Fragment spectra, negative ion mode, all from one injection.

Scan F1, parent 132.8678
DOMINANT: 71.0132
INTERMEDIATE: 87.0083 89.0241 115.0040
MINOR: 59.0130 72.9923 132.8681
Formula: undetermined. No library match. The spectrum may be mixed. Elutes at 1.2 min. CE 40.

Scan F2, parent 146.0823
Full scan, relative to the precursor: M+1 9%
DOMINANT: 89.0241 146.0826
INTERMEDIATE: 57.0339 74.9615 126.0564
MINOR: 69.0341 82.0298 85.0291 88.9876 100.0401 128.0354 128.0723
Likely formula C6H13NO3 ([M-H]-, ion C6H12NO3-). Confidence 0.78. Elutes at 1.2 min. CE 40.
Structure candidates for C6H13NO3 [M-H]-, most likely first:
  Deoxyfuconojirimycin, CC1NCC(O)C(O)C1O, p=0.10
  something else, p=0.90
Assigned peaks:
  57.0339 C3H5O- loss of C3H7NO2
  82.0298 C4H4NO- loss of C2H8O2
  89.0241 C3H5O3- loss of C3H7N
  100.0401 C4H6NO2- loss of C2H6O
  128.0723 C6H10NO2- loss of H2O
  146.0826 precursor

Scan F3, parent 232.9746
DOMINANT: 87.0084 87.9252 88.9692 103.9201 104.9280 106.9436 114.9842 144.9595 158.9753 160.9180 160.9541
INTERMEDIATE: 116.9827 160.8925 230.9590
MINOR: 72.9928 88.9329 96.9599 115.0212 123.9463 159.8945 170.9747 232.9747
Likely inorganic or metal-containing ion. Confidence 0.80. The spectrum may be mixed. Elutes at 1.2 min. CE 40.

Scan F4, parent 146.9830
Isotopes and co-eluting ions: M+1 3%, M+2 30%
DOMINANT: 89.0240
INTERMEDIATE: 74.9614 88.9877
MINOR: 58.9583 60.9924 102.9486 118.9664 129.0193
Likely formula C3H7ClO3 ([M+Na-2H]-, ion C3H5ClNaO3-). This ion alone may not settle the call. Confidence 0.79. Elutes at 1.3 min. CE 40.
Assigned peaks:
  60.9924 CHO3- loss of C2H4ClNa
  74.9614 HClNaO- loss of C3H4O2
  89.0240 C3H5O3- loss of ClNa

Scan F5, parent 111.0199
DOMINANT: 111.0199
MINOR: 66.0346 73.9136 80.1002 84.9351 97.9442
Ion formula probably C4H3N2O2-. The spectrum may be mixed. Elutes at 1.4 min. CE 40.

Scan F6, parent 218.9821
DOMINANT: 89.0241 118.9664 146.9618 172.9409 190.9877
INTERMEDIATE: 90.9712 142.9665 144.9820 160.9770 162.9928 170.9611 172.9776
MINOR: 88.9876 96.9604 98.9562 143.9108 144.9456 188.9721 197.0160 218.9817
Likely inorganic or metal-containing ion. Confidence 0.80. The spectrum may be mixed. Elutes at 1.3 min. CE 40.

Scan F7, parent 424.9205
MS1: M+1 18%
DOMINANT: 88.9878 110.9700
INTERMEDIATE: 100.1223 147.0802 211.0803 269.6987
Likely inorganic or metal-containing ion. Confidence 0.65. Elutes at 1.5 min. CE 40.

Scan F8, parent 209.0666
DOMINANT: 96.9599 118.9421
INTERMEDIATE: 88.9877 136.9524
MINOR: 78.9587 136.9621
The ion is C7H13O7-. Much of the strong signal is not assigned to this ion. The spectrum may be mixed. Elutes at 1.6 min. CE 40.

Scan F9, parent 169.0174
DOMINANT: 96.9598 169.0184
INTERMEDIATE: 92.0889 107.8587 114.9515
Likely formula C4H10O5S ([M-H]-, ion C4H9O5S-). Likely class: Organic sulfuric acids and derivatives. Confidence 0.88. The spectrum may be mixed. Elutes at 1.5 min. CE 40.
Assigned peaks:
  96.9598 HO4S- loss of C4H8O
  169.0184 precursor

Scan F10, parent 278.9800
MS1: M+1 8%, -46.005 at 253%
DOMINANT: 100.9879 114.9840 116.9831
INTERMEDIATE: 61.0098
Likely inorganic or metal-containing ion. Confidence 0.80. Elutes at 1.5 min. CE 40.

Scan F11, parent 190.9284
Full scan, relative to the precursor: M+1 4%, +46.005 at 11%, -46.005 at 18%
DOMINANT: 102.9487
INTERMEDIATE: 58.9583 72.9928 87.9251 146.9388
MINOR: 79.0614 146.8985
Likely inorganic or metal-containing ion. Confidence 0.80. Elutes at 1.4 min. CE 40.

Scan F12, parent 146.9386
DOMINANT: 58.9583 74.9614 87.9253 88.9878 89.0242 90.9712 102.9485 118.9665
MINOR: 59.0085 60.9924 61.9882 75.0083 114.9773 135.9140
Likely inorganic or metal-containing ion. Confidence 0.80. The spectrum may be mixed. Elutes at 1.4 min. CE 40.

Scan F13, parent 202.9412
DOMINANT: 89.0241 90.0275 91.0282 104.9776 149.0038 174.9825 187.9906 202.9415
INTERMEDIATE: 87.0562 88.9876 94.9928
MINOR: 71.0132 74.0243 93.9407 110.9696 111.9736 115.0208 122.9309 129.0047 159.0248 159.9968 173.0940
Likely inorganic or metal-containing ion. This scan alone may not settle the call. Confidence 0.78. The spectrum may be mixed. Elutes at 1.2 min. CE 40.

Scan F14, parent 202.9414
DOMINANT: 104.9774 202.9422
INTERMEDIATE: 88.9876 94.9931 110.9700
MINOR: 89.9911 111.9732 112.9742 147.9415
Likely inorganic or metal-containing ion. Confidence 0.80. Elutes at 1.6 min. CE 40.

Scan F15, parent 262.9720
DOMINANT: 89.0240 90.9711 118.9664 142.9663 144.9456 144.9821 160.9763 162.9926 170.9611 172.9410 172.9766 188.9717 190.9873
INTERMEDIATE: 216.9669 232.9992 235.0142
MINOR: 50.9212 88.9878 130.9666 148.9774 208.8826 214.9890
Likely inorganic or metal-containing ion. Confidence 0.80. The spectrum may be mixed. Elutes at 1.3 min. CE 40.

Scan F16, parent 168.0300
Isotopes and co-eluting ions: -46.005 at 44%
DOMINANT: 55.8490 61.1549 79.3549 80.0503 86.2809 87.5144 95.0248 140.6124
The ion is C7H6NO4-. This scan alone may not settle the call. Much of the strong signal is not assigned to this ion. Elutes at 1.6 min. CE 40.

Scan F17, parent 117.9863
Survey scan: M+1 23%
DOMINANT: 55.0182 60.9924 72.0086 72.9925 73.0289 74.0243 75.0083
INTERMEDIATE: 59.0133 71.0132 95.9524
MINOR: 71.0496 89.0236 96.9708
The ion is C3HO5-. The selected precursor is its M+1 isotope peak. Elutes at 1.2 min. CE 40.

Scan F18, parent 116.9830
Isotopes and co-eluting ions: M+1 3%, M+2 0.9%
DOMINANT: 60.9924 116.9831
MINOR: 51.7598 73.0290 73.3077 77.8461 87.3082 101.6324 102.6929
Likely formula C3H2O5 ([M-H]-, ion C3HO5-). Likely class: Carboxylic acids and derivatives. Confidence 0.99. Elutes at 1.3 min. CE 40.
Structure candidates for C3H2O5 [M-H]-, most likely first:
  O=C1OC(=O)C(O)O1 (in silico), p=0.12
  carboxy 2-oxoacetate, O=CC(=O)OC(=O)O, p=0.11
  something else, p=0.77
Assigned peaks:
  60.9924 CHO3- loss of C2O2
  116.9831 precursor

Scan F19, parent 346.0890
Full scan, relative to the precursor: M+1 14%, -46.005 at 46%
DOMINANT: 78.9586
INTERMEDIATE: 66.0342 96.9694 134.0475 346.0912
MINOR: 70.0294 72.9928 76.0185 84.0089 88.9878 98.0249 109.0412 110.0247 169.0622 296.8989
Formula: undetermined. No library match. Elutes at 1.6 min. CE 40.

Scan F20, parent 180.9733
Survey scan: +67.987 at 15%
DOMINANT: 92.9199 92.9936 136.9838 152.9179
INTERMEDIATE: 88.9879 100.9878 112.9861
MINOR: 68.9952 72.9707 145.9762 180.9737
Likely inorganic or metal-containing ion. Confidence 0.80. Elutes at 1.6 min. CE 40.

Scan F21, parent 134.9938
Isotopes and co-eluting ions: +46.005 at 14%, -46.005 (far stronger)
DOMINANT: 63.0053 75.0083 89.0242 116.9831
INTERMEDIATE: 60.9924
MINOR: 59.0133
Ion formula probably C3H3O6-. Confidence 0.51. Elutes at 1.3 min. CE 40.
Assigned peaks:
  60.9924 CHO3- loss of C2H2O3
  116.9831 C3HO5- loss of H2O

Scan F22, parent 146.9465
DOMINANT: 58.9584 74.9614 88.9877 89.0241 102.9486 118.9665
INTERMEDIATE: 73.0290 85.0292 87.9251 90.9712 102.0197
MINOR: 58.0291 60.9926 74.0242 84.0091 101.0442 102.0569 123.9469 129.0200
Likely inorganic or metal-containing ion. Confidence 0.80. The spectrum may be mixed. Elutes at 1.3 min. CE 40.

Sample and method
Organism: Canis lupus familiaris
Instrument: Thermo Q Exactive Orbitrap
Study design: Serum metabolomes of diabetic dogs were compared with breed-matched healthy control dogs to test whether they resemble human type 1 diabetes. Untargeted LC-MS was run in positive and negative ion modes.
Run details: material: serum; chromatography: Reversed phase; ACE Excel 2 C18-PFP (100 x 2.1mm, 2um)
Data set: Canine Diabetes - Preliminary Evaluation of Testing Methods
